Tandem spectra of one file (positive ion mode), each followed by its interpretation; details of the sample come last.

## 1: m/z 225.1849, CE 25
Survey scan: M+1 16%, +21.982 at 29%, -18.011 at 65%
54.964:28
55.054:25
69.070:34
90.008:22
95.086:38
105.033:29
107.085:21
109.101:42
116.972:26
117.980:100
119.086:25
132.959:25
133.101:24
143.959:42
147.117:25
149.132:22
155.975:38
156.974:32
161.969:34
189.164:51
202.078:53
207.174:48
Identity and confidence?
Best ion formula, uncertain: C14H25O2+. Some main peaks are unassigned, so the spectrum may be mixed. Elutes at 23.4 min.

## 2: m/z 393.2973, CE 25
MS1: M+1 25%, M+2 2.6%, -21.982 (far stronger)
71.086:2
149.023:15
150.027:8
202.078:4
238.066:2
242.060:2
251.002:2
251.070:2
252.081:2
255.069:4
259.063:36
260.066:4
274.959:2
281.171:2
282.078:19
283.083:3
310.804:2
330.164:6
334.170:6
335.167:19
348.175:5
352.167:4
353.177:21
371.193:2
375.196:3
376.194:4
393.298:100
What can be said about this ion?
Composition C22H42NaO4+; not identified further. This scan alone may not settle the call. Elutes at 23.4 min.

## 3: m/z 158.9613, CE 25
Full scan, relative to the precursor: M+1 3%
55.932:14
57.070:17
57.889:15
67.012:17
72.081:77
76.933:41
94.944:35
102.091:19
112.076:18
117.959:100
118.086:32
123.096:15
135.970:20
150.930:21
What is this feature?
Likely inorganic or metal-containing ion. Confidence 0.80. Elutes at 23.7 min.

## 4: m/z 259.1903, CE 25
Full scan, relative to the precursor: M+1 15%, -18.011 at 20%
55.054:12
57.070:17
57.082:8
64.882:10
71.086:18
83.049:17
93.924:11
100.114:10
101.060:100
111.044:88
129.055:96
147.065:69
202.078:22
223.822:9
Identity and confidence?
[M+H]+ of C14H26O4; probably Mono(2-ethylhexyl) adipate, CCCCC(CC)COC(=O)CCCCC(=O)O or a near isomer. Class: Fatty Acyls. Confidence 0.82. Elutes at 23.7 min.
Ranked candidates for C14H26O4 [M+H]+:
- 20% Mono(2-ethylhexyl) adipate, CCCCC(CC)COC(=O)CCCCC(=O)O
- 4% Diisobutyl adipate, CC(C)COC(=O)CCCCC(=O)OCC(C)C
- 76% something else
Peak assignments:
- 147.065: C6H11O4+
- 129.055: C6H9O3+
- 111.044: C6H7O2+
- 101.060: C5H9O2+
- 83.049: C5H7O+
- 71.086: C5H11+
- 57.070: C4H9+
- 55.054: C4H7+

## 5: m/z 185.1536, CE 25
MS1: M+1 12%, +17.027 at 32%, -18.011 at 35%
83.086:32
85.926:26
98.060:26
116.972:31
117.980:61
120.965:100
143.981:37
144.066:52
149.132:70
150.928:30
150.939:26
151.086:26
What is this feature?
C11H21O2+; most likely C11H20O2 as [M+H]+. No structure assigned. Some main peaks are unassigned, so the spectrum may be mixed. Elutes at 23.4 min.

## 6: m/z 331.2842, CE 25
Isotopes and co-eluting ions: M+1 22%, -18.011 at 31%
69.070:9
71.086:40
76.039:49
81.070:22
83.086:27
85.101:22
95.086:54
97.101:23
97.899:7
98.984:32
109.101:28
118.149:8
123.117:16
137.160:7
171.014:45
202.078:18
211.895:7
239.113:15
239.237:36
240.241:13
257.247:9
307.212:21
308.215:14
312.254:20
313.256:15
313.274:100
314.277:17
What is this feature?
Tentatively the lipid MG 16:0 (C19H38O4, [M+H]+). Confidence 0.56. Elutes at 23.6 min.
Peak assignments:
- 313.274: C19H37O3+ loss of H2O
- 257.247: C16H33O2+ loss of C3H6O2
- 239.237: C16H31O+ loss of C3H8O3
- 123.117: C9H15+
- 109.101: C8H13+
- 97.101: C7H13+
- 95.086: C7H11+
- 85.101: C6H13+
- 83.086: C6H11+
- 81.070: C6H9+
- 71.086: C5H11+
- 69.070: C5H9+

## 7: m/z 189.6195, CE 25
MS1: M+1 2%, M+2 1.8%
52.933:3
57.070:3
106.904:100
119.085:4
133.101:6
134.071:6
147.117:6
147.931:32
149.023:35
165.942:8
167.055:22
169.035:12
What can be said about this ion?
Not annotated. Elutes at 23.4 min.

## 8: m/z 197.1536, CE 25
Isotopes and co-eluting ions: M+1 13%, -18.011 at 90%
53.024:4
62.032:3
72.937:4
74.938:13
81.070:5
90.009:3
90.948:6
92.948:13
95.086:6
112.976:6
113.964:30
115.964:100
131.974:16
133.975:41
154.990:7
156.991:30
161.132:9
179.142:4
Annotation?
Best ion formula, uncertain: C12H21O2+. This spectrum alone may not be enough to confirm it. Some main peaks are unassigned, so the spectrum may be mixed. Elutes at 23.5 min.

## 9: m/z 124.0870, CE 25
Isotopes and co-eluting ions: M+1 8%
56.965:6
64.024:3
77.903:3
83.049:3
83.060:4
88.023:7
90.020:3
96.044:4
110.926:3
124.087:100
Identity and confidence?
Composition C6H10N3+; not identified further. This scan alone may not settle the call. Elutes at 23.7 min.

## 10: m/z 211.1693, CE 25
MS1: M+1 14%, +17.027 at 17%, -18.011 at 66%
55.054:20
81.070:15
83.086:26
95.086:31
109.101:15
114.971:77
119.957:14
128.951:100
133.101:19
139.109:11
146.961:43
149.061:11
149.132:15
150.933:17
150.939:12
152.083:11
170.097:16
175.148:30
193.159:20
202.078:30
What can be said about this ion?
Composition C13H23O2+; not identified further. This ion alone may not settle the call. Some main peaks are unassigned, so the spectrum may be mixed. Elutes at 23.4 min.

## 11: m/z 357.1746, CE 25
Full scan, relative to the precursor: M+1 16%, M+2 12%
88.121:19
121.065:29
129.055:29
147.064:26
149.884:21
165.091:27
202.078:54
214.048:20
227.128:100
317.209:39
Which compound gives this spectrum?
By mass alone: 129.055 C6H9O3+, 121.065 C8H9O+. Elutes at 23.4 min.

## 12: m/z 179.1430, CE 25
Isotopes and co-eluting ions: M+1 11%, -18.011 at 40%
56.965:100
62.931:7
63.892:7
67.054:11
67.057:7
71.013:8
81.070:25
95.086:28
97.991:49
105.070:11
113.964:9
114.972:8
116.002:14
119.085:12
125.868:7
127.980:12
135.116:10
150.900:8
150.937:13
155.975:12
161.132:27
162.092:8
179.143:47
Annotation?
Best ion formula, uncertain: C12H19O+. This spectrum alone may not be enough to confirm it. Some main peaks are unassigned, so the spectrum may be mixed. Elutes at 23.5 min.

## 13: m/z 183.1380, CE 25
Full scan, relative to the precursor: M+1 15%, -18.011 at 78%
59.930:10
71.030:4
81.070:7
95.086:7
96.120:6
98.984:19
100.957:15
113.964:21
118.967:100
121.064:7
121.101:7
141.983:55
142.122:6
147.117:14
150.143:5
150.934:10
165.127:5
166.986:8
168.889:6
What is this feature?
Best ion formula, uncertain: C11H19O2+. This spectrum alone may not be enough to confirm it. Some main peaks are unassigned, so the spectrum may be mixed. Elutes at 23.4 min.

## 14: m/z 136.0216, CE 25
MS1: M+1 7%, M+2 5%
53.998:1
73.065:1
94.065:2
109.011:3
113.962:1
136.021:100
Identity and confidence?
Composition C7H6NS+; not identified further. Elutes at 23.6 min.

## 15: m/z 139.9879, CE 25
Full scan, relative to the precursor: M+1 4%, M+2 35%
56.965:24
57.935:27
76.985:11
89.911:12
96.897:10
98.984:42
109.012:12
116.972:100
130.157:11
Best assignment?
Likely inorganic or metal-containing ion. Confidence 0.80. Elutes at 23.7 min.

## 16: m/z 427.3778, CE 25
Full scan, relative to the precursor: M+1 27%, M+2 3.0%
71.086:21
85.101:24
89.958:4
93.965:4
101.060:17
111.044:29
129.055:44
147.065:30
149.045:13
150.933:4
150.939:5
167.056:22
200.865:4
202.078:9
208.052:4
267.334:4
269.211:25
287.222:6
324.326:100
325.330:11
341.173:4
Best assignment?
C26H51O4+; most likely C26H50O4 as [M+H]+. No structure assigned. Class: Fatty Acyls. This scan alone may not settle the call. Confidence 0.92. Elutes at 23.6 min.
Ranked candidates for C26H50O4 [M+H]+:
- 23% bis(8-methylnonyl) hexanedioate, CC(C)CCCCCCCOC(=O)CCCCC(=O)OCCCCCCCC(C)C
- 5% didecyl hexanedioate, CCCCCCCCCCOC(=O)CCCCC(=O)OCCCCCCCCCC
- 4% CC(C)CCCC(C)CCOC(=O)CCCCC(=O)OCCC(C)CCCC(C)C (in silico)
- 4% bis(5-methyl-2-propan-2-ylhexyl) hexanedioate, CC(C)CCC(COC(=O)CCCCC(=O)OCC(CCC(C)C)C(C)C)C(C)C
- 3% bis(2-ethyloctyl) hexanedioate, CCCCCCC(CC)COC(=O)CCCCC(=O)OCC(CC)CCCCCC
- 61% something else
Peak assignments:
- 287.222: C16H31O4+
- 269.211: C16H29O3+
- 147.065: C6H11O4+
- 129.055: C6H9O3+
- 111.044: C6H7O2+
- 101.060: C5H9O2+
- 85.101: C6H13+
- 71.086: C5H11+

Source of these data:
Organism: Homo sapiens
Mass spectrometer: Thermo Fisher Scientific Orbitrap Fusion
Run details: clinical group: maternal vitamin D deficient (25-D <20 ng/mL); material: infant stool; extract: methanol; vitamin d status: Low; sample source: Infant Stool MS Ionization; chromatography: Reversed phase; Phenomenex Luna C18 (100 mm x 1 mm, 3-micron, 100 angstrom Pore)
Title: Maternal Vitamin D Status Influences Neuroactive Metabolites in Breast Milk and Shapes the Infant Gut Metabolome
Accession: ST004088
